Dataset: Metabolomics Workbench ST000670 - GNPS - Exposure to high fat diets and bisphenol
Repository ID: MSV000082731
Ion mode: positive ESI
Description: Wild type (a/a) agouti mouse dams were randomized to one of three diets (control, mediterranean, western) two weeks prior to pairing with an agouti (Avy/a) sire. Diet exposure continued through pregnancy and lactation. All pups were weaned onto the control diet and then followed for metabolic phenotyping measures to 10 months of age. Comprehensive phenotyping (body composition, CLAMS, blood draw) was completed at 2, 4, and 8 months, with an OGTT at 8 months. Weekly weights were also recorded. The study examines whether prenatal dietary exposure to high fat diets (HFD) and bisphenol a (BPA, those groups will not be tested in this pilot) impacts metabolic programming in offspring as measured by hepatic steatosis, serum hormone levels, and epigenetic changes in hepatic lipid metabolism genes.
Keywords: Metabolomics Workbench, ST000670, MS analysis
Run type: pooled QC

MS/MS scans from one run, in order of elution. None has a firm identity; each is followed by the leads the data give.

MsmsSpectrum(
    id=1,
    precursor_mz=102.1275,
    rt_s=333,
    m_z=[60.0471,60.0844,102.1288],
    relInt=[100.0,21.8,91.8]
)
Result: Ion formula probably C6H16N+.

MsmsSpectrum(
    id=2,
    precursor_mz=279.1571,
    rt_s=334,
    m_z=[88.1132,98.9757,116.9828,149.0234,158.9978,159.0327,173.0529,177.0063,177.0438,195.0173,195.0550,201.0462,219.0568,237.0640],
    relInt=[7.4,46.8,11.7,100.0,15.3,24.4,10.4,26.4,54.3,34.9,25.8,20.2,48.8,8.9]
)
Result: C16H23O4+; most likely C16H22O4 as [M+H]+. No structure assigned. Much of the strong signal is not assigned to this ion.

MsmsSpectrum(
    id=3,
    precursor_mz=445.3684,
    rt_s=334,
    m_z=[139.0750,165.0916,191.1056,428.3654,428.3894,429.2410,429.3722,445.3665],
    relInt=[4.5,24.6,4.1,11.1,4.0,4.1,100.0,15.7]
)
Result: Formula candidates: C29H49O3+ (score 0.65, explains 75%). Assuming C29H49O3+: assigned ions: 191.1056 C12H15O2+, 165.0916 C10H13O2+, 139.0750 C8H11O2+. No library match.

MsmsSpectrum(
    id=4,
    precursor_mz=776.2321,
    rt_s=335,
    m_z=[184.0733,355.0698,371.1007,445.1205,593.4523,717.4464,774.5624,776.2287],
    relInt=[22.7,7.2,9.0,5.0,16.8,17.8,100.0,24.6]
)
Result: Likely siloxane background ion. A better scan would help confirm this.

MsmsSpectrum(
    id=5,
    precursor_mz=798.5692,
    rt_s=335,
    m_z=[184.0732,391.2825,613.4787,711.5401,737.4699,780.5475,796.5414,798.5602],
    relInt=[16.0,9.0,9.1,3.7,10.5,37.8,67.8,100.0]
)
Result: Ion formula probably C44H81NO9P+.

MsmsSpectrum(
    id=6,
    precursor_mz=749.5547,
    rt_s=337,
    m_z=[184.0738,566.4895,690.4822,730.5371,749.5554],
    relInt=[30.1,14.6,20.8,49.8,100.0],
    annotation=["","","C38H70NNaO6P+ (loss of C3H9N)","","C41H79N2NaO6P+ precursor"]
)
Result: Likely the lipid SM 36:3;O2 (C41H79N2O6P, [M+Na]+). A better scan would help confirm this.

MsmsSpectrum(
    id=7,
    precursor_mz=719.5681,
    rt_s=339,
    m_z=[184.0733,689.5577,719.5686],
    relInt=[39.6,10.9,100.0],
    annotation=["C5H15NO4P+","C38H78N2O6P+ (loss of CH2O)","C39H80N2O7P+ precursor"]
)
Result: C39H80N2O7P+; most likely C39H79N2O7P as [M+H]+. No structure assigned.

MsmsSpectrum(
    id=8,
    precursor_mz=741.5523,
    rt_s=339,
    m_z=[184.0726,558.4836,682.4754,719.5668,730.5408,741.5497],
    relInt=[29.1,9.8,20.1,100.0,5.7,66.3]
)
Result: Ion formula probably C39H79N2NaO7P+.

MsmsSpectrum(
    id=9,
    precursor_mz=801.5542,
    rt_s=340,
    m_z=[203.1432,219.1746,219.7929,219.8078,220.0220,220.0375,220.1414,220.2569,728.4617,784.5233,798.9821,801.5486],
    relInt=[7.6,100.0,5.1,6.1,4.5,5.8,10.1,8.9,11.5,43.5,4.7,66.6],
    annotation=["C14H19O+","C15H23O+","","","","","","","C44H62N3O6+ (loss of C4H11N)","C48H70N3O6+ (loss of NH3)","","C48H73N4O6+ precursor"]
)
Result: Tentatively Irganox 3114, CC(C)(C)c1cc(Cn2c(=O)n(Cc3cc(C(C)(C)C)c(O)c(C(C)(C)C)c3)c(=O)n(Cc3cc(C(C)(C)C)c(O)c(C(C)(C)C)c3)c2=O)cc(C(C)(C)C)c1O (C48H69N3O6, [M+NH4]+).
Possible structures for C48H69N3O6 [M+NH4]+ (probability): Irganox 3114, CC(C)(C)c1cc(Cn2c(=O)n(Cc3cc(C(C)(C)C)c(O)c(C(C)(C)C)c3)c(=O)n(Cc3cc(C(C)(C)C)c(O)c(C(C)(C)C)c3)c2=O)cc(C(C)(C)C)c1O: 66%; other: 34%

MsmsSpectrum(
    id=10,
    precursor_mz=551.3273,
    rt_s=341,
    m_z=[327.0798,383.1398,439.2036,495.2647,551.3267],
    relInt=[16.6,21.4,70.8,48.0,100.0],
    annotation=["C18H16O4P+","C22H24O4P+","C26H32O4P+","C30H40O4P+ (loss of C4H8)","C34H48O4P+ precursor"]
)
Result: Tentatively bis(2,4-ditert-butylphenyl) phenyl phosphate, CC(C)(C)c1ccc(OP(=O)(Oc2ccccc2)Oc2ccc(C(C)(C)C)cc2C(C)(C)C)c(C(C)(C)C)c1 (C34H47O4P, [M+H]+).
Possible structures for C34H47O4P [M+H]+ (probability): bis(2,4-ditert-butylphenyl) phenyl phosphate, CC(C)(C)c1ccc(OP(=O)(Oc2ccccc2)Oc2ccc(C(C)(C)C)cc2C(C)(C)C)c(C(C)(C)C)c1: 55%; other: 45%

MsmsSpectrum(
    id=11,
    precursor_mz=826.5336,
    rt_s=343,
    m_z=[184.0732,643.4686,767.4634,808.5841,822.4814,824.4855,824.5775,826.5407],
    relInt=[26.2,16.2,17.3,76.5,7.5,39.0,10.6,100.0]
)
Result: Ion formula C46H78NNaO8P+; adduct and structure open. A better scan would help confirm this.

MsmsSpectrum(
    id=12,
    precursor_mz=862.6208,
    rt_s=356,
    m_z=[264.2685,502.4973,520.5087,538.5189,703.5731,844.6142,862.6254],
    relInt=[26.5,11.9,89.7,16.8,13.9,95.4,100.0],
    annotation=["C18H34N+","C34H64NO+","C34H66NO2+","C34H68NO3+","C40H79O9+","C46H86NO12+ (loss of H2O)","C46H88NO13+ precursor"]
)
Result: Tentatively the lipid Hex2Cer 34:1;O2 (C46H87NO13, [M+H]+).

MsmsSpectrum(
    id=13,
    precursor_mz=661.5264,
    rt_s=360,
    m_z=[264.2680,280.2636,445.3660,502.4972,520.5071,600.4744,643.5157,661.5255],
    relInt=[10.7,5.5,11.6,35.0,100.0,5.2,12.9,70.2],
    annotation=["C18H34N+","C18H34NO+","","C34H64NO+","C34H66NO2+","C34H67NO5P+ (loss of C2H7NO)","C36H72N2O5P+ (loss of H2O)","C36H74N2O6P+ precursor"]
)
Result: Likely the lipid PE-Cer 34:1;O2 (C36H73N2O6P, [M+H]+).

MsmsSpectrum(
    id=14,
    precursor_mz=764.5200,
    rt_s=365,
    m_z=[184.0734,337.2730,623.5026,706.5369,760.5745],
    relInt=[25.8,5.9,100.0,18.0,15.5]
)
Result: Ion formula C43H75NO8P+; adduct and structure open.

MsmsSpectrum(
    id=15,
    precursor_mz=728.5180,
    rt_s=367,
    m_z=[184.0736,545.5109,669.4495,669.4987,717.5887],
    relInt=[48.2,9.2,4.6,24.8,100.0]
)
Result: Ion formula probably C38H76NNaO8P+. The call may need more than this one scan.

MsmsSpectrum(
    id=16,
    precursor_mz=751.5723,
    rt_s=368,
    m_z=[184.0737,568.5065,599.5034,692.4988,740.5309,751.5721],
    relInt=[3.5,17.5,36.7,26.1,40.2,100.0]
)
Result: Ion formula C41H81N2NaO6P+; adduct and structure open.

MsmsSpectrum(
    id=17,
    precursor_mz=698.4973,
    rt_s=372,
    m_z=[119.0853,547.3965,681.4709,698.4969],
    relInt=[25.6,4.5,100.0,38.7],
    annotation=["C9H11+","C33H55O6+","C42H65O7+ (loss of NH3)","C42H68NO7+ precursor"]
)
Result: Ion formula probably C42H68NO7+.
Possible structures for C42H64O7 [M+NH4]+ (probability): CCCCCCCCCCCCCCCCCC(=O)OCC(O)C1OC(c2ccc(C)c(C)c2)OC2COC(c3ccc(C)c(C)c3)OC21: 14%; other: 86%

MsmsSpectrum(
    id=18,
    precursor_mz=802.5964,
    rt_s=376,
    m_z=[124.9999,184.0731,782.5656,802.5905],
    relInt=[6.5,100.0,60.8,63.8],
    annotation=["C2H6O4P+","C5H15NO4P+","","C44H85NO9P+ precursor"]
)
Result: C44H85NO9P+; most likely C44H84NO9P as [M+H]+. No structure assigned.

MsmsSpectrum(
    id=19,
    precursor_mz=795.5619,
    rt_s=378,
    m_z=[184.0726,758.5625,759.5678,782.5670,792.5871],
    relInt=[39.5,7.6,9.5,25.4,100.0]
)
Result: Ion formula probably C44H80N2O8P+. Much of the strong signal is not assigned to this ion.

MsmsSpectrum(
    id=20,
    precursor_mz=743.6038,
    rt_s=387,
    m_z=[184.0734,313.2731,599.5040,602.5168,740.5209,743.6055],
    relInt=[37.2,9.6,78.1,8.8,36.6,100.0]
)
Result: Ion formula probably C42H84N2O6P+. A better scan would help confirm this.

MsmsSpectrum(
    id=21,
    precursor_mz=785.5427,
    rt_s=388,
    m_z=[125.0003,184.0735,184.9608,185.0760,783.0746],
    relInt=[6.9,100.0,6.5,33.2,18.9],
    annotation=["C2H6O4P+","C5H15NO4P+","","",""]
)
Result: Ion formula probably C42H78N2O9P+.

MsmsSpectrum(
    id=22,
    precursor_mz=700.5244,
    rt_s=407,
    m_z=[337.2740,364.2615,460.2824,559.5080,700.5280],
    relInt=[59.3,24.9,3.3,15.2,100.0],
    annotation=["C21H37O3+","","C23H43NO6P+","C37H67O3+","C39H75NO7P+ precursor"]
)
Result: Tentatively the lipid PE O-34:3 (C39H74NO7P, [M+H]+).

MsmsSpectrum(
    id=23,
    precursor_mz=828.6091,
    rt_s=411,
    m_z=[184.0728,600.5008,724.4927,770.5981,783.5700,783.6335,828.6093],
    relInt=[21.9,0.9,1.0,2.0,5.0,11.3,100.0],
    annotation=["C5H15NO4P+","C38H66NO4+","","","","","C46H87NO9P+ precursor"]
)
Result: Likely the lipid PC 38:3;O (C46H86NO9P, [M+H]+).

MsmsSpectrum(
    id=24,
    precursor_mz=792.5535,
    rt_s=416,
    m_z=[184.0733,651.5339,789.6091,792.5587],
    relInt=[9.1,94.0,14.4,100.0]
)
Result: Ion formula C45H79NO8P+; adduct and structure open.

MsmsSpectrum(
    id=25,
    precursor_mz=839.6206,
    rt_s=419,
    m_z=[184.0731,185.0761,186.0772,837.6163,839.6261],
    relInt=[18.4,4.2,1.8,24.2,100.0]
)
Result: Ion formula probably C47H88N2O8P+. A better scan would help confirm this.

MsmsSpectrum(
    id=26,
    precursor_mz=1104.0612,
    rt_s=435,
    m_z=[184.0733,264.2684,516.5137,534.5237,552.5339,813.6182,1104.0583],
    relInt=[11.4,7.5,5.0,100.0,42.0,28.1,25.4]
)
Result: Ion formula probably C70H139N2O6+. Much of the strong signal is not assigned to this ion.

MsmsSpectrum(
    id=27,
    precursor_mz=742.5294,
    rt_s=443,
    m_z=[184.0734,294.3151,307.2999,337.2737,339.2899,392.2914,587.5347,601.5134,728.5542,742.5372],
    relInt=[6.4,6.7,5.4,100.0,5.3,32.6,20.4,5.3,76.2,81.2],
    annotation=["","C20H40N+","C21H39O+","","C21H39O3+","","C37H72NaO3+","C37H70NaO4+","","C39H78NNaO8P+ precursor"]
)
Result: Ion formula probably C39H78NNaO8P+. A better scan would help confirm this.

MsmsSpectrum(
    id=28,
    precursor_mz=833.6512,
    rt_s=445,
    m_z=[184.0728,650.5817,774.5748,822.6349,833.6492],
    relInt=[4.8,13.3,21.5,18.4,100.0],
    annotation=["","","C44H82NNaO6P+ (loss of C3H9N)","","C47H91N2NaO6P+ precursor"]
)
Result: Likely the lipid SM 42:3;O2 (C47H91N2O6P, [M+Na]+).

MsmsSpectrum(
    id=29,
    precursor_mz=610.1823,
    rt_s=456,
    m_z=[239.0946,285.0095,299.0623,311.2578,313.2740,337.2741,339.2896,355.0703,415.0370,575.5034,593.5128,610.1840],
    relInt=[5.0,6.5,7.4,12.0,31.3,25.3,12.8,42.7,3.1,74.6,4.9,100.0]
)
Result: Likely siloxane background ion.
